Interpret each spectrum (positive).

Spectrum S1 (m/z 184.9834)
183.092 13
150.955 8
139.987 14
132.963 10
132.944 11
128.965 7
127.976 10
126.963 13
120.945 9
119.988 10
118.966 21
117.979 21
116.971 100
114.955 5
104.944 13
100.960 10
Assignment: Likely inorganic or metal-containing ion. Confidence 0.80. Observed at 11.7 min.

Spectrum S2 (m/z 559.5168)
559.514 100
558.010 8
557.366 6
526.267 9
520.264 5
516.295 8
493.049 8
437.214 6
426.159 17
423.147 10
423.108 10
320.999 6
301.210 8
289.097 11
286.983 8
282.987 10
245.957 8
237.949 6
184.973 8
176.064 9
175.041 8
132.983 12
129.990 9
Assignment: Ion formula probably C34H68N2NaO2+. This ion alone may not settle the call. Observed at 11.0 min.

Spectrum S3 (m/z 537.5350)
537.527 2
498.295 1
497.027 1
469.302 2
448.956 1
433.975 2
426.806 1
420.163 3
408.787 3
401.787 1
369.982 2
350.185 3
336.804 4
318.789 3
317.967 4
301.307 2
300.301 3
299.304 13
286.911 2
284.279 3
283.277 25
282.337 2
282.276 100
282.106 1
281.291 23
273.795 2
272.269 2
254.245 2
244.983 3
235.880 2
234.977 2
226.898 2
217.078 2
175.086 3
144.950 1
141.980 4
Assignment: The ion is C34H69N2O2+. A better scan would help confirm this. Some main peaks are unassigned, so the spectrum may be mixed. Observed at 10.4 min.

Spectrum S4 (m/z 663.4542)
661.549 8
620.942 9
609.390 7
608.399 40
607.301 12
597.958 8
595.231 10
591.440 11
589.184 12
553.330 9
552.331 35
551.385 12
551.330 72 C34H48O4P+ (loss of C8H16)
514.988 7
497.178 8
496.277 9
495.264 100 C30H40O4P+ (loss of C12H24)
471.157 13
469.032 15
467.996 11
439.314 7
439.206 32 C26H32O4P+
398.080 9
390.988 7
383.157 12
371.250 17
361.228 8
350.845 13
343.944 10
288.126 13
282.108 11
280.929 8
273.156 14
268.990 7
251.047 9
117.952 10
Assignment: Tentatively Tris(2,4-di-tert-butylphenyl)phosphate, CC(C)(C)c1ccc(OP(=O)(Oc2ccc(C(C)(C)C)cc2C(C)(C)C)Oc2ccc(C(C)(C)C)cc2C(C)(C)C)c(C(C)(C)C)c1 or a related isomer (C42H63O4P, [M+H]+). Confidence 0.58. Observed at 10.4 min.
Ranked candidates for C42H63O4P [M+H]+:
Tris(2,4-di-tert-butylphenyl)phosphate, CC(C)(C)c1ccc(OP(=O)(Oc2ccc(C(C)(C)C)cc2C(C)(C)C)Oc2ccc(C(C)(C)C)cc2C(C)(C)C)c(C(C)(C)C)c1, p=0.43
tris(2,6-ditert-butylphenyl) phosphate, CC(C)(C)c1cccc(C(C)(C)C)c1OP(=O)(Oc1c(C(C)(C)C)cccc1C(C)(C)C)Oc1c(C(C)(C)C)cccc1C(C)(C)C, p=0.09
tris(2,5-ditert-butylphenyl) phosphate, CC(C)(C)c1ccc(C(C)(C)C)c(OP(=O)(Oc2cc(C(C)(C)C)ccc2C(C)(C)C)Oc2cc(C(C)(C)C)ccc2C(C)(C)C)c1, p=0.03
none of these, p=0.45

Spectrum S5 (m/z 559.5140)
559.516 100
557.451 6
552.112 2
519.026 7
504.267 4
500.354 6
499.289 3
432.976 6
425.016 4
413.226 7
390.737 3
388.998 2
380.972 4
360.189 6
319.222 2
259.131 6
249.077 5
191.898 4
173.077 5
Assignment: Ion formula probably C34H68N2NaO2+. This ion alone may not settle the call. Observed at 10.4 min.

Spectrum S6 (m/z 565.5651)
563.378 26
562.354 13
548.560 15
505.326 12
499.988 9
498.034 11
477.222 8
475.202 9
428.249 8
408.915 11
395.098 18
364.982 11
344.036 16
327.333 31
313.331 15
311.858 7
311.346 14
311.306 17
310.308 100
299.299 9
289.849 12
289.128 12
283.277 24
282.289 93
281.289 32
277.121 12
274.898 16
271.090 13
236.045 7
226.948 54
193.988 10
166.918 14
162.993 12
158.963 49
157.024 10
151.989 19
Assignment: Ion formula probably C36H73N2O2+. A better scan would help confirm this. Some main peaks are unassigned, so the spectrum may be mixed. Observed at 11.5 min.

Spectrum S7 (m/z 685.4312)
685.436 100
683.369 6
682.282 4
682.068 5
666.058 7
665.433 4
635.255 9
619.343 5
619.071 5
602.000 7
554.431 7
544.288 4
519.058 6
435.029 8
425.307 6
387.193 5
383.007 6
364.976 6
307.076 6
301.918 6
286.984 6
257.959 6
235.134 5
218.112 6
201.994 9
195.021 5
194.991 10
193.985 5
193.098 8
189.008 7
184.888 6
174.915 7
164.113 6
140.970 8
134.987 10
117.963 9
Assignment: Ion formula probably C42H63NaO4P+. This ion alone may not settle the call. Observed at 10.3 min.

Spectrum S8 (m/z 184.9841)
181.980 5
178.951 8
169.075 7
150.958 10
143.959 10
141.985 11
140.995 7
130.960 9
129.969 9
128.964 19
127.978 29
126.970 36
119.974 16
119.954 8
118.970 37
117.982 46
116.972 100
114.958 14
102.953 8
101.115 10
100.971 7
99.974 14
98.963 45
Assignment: Likely inorganic or metal-containing ion. Confidence 0.80. Observed at 10.3 min.

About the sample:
Sample origin: Vibrio coralliilyticus
Acquired on: maXis
Treatment: monoculture
Setting: 20 °C
Material: bacterial culture
Method: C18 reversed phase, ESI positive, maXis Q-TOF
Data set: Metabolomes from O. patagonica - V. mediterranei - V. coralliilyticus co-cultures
